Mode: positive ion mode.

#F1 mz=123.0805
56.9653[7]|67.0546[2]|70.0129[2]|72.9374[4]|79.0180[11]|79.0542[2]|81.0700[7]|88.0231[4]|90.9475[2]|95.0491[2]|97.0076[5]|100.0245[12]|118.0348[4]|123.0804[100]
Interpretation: Likely formula C8H10O ([M+H]+, ion C8H11O+). RT = 3.7 min

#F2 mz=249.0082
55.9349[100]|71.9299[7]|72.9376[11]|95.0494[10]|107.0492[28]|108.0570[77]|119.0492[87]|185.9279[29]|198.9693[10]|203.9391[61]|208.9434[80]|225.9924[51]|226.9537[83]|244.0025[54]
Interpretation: No confident formula. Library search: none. RT = 3.7 min

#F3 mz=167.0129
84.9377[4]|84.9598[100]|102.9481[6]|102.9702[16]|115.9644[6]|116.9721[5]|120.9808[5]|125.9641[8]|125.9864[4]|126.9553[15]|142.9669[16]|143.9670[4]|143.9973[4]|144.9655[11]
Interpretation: Likely inorganic or metal-containing ion. Estimated probability 0.80. RT = 3.8 min

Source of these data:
Acquired on: Q Exactive
Run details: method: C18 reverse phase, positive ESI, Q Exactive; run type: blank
Dataset: ABX 3D Mouse Plates 17-21
Tags: Antibiotics, mouse models
Repository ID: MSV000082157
